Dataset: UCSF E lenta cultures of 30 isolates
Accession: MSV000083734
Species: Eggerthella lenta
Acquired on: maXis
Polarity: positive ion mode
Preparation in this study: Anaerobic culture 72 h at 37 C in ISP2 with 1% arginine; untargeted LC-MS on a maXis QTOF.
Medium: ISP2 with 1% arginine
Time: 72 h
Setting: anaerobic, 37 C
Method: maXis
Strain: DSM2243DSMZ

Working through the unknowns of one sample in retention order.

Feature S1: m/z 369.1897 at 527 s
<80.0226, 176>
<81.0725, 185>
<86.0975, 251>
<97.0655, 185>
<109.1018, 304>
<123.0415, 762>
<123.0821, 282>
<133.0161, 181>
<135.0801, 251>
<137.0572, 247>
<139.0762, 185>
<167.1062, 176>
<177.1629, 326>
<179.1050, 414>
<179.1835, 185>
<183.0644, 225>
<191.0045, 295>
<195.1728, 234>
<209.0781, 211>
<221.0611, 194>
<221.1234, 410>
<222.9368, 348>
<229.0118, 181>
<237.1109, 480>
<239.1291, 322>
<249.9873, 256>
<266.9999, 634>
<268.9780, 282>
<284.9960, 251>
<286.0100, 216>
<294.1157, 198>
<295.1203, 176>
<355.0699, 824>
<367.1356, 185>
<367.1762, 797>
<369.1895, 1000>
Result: Fragments with one fitting formula: 109.1018 C8H13+, 97.0655 C6H9O+, 86.0975 C5H12N+. Formula: undetermined. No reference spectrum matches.

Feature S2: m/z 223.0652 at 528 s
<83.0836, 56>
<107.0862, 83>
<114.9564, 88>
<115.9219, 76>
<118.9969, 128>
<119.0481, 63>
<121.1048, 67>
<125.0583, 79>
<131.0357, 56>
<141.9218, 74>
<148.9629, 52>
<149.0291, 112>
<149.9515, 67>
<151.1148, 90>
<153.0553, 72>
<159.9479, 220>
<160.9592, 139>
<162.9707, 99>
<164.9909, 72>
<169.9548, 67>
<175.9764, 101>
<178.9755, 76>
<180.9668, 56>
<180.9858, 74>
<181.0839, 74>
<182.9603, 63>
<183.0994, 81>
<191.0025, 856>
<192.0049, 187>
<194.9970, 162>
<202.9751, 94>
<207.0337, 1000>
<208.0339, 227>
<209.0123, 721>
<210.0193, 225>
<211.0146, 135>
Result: Fragments with one fitting formula: 107.0862 C8H11+. Formula: undetermined. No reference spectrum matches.

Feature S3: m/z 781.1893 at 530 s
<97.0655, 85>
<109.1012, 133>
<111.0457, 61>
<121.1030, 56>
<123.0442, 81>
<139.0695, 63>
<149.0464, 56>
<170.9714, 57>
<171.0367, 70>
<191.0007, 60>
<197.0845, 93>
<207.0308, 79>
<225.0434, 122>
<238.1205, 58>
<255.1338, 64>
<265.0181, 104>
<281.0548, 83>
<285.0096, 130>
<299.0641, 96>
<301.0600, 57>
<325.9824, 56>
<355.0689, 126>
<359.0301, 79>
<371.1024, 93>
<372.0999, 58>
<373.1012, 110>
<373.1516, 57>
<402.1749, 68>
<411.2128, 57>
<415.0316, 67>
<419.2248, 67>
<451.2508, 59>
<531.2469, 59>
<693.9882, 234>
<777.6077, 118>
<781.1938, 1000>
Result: Fragments with one fitting formula: 109.1012 C8H13+, 97.0655 C6H9O+. Formula: undetermined. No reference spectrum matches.

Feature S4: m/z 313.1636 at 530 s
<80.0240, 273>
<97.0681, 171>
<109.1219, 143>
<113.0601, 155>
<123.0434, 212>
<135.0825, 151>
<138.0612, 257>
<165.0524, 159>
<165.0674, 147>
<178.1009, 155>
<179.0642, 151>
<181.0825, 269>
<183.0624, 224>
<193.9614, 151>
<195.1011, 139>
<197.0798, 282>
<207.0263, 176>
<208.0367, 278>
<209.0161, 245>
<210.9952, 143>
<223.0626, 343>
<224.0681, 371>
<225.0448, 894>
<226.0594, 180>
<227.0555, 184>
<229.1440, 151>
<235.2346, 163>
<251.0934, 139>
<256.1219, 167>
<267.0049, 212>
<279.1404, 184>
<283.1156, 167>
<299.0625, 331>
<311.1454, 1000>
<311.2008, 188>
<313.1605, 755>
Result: Fragments with one fitting formula: 80.0240 C3H2N3+. Formula: undetermined. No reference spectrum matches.

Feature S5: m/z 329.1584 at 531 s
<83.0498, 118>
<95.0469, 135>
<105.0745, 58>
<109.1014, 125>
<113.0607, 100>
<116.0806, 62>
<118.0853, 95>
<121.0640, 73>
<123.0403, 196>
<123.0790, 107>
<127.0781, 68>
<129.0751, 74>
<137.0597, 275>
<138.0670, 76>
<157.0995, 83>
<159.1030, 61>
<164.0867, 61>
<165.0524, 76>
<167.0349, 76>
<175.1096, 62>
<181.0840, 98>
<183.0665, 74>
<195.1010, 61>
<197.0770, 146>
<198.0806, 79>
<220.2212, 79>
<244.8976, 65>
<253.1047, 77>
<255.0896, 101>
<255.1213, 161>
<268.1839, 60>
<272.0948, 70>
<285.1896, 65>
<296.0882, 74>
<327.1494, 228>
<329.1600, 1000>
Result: Best ion formula, uncertain: C14H26NaO7+. Another ion of the same compound would help confirm this.

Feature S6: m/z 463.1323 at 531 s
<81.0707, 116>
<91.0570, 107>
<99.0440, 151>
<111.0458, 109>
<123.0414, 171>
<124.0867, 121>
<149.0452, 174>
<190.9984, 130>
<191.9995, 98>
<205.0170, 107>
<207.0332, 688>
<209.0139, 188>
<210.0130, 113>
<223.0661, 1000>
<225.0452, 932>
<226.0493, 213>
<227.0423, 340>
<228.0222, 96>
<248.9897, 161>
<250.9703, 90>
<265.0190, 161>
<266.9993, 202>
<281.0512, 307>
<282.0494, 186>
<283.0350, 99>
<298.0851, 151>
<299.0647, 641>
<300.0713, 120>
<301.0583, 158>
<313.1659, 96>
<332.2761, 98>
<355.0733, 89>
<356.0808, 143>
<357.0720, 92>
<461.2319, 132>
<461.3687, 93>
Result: Fragments with one fitting formula: 124.0867 C6H10N3+, 81.0707 C6H9+. Formula: undetermined. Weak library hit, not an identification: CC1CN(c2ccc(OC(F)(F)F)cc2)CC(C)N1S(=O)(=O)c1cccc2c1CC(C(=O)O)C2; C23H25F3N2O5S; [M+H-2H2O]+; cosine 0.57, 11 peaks.

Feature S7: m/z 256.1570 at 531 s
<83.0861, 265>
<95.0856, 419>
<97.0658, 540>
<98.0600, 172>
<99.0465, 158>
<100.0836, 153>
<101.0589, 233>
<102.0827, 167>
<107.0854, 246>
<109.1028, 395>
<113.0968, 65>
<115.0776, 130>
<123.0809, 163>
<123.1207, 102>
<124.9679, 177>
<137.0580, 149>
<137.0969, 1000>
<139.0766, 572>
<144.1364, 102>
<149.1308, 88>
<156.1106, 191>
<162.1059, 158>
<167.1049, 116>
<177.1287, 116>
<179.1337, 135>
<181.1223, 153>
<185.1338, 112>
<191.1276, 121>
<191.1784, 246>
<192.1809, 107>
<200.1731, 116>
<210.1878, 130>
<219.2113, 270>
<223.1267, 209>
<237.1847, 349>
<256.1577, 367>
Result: Fragments with one fitting formula: 139.0766 C8H11O2+, 137.0969 C9H13O+, 113.0968 C7H13O+, 107.0854 C8H11+, 97.0658 C6H9O+, 95.0856 C7H11+, 83.0861 C6H11+. Formula: undetermined. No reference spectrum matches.

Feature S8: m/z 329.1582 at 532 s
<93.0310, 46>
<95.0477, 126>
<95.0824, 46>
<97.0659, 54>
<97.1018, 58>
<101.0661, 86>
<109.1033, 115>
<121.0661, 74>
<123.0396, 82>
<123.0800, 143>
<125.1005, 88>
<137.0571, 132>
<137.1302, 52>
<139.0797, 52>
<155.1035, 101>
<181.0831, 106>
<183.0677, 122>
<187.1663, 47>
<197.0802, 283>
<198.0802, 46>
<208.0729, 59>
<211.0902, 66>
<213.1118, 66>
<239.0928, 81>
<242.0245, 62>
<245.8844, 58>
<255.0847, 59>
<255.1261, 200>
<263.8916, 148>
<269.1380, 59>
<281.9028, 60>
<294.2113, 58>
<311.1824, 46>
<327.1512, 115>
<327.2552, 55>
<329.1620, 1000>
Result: Losses from the precursor: C2H4O2 to 269.1380. Fragments with one fitting formula: 97.1018 C7H13+, 97.0659 C6H9O+. Formula: undetermined. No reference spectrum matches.

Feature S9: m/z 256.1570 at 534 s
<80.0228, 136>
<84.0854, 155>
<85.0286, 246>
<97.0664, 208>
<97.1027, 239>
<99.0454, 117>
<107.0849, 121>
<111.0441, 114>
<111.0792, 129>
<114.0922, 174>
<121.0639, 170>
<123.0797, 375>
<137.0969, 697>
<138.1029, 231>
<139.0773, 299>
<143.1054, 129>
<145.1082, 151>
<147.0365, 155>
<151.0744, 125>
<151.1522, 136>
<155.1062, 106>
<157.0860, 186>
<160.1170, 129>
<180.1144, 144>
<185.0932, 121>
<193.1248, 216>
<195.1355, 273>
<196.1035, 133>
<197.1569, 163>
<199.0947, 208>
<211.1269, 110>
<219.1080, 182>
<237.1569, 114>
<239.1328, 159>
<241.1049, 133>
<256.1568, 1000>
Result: Fragments with one fitting formula: 137.0969 C9H13O+, 114.0922 C6H12NO+, 107.0849 C8H11+. Formula: undetermined. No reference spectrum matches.

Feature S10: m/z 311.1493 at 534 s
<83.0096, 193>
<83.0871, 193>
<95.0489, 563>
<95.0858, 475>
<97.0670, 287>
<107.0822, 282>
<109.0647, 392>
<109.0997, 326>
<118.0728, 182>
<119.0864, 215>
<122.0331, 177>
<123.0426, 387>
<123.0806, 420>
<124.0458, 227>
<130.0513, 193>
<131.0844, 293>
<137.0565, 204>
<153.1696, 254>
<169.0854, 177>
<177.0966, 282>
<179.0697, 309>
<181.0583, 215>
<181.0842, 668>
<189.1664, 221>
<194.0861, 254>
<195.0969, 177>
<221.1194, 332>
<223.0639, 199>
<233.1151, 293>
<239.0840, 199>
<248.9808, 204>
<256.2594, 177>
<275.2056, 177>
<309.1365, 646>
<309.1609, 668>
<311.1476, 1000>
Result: Best ion formula, uncertain: C14H24NaO6+. A better scan would help confirm this.

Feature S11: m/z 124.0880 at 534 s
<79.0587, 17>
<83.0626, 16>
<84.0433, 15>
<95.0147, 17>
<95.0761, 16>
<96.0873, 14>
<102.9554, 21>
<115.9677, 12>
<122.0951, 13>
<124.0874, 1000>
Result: Best ion formula, uncertain: C6H10N3+. A better scan would help confirm this.

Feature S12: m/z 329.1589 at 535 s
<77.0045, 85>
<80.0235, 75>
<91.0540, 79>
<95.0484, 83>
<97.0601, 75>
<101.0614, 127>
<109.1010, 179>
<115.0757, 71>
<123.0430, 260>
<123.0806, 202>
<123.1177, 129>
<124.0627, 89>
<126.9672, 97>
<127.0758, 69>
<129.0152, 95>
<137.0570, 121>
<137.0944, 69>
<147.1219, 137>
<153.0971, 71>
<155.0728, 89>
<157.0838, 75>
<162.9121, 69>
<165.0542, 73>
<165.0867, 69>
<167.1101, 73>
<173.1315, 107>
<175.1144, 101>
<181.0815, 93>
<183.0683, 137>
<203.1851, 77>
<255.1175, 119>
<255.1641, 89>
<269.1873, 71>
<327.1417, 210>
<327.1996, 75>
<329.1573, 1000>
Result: Best ion formula, uncertain: C14H26NaO7+. Another ion of the same compound would help confirm this.

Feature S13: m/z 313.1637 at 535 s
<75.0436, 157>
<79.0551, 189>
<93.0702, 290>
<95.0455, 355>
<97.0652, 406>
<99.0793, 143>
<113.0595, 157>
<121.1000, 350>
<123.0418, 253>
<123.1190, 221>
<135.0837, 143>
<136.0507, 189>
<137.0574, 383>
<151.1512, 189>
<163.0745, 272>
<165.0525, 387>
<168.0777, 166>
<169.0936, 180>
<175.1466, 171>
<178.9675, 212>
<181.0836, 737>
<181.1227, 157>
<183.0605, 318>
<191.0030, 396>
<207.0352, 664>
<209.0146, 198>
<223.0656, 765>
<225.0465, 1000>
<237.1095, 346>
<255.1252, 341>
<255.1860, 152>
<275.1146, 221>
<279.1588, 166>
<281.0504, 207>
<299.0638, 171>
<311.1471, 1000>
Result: Fragments with one fitting formula: 97.0652 C6H9O+, 93.0702 C7H9+, 79.0551 C6H7+, 75.0436 C3H7O2+. Formula: undetermined. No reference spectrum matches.

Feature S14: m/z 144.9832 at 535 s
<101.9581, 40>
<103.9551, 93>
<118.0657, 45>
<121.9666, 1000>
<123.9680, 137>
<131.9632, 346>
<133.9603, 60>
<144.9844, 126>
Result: Reads as inorganic or metal-containing ion. Confidence 0.80.

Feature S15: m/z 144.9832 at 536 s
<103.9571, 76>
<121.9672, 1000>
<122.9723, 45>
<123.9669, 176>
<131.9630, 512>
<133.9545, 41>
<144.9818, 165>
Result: Reads as iron adduct ion (FeC3H7NO2+). A better scan would help confirm this. Confidence 0.93.

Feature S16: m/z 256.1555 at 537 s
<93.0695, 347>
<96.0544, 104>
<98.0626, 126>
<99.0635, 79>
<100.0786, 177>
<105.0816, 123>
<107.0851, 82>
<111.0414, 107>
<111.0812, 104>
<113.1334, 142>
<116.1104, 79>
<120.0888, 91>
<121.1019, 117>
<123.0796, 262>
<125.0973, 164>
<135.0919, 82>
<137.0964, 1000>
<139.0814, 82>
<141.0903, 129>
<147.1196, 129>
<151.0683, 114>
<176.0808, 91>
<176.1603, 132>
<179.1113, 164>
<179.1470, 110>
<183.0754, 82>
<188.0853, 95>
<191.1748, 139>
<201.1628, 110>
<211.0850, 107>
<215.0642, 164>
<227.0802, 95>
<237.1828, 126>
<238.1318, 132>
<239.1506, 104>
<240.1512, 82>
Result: Best ion formula, uncertain: C13H22NO4+.
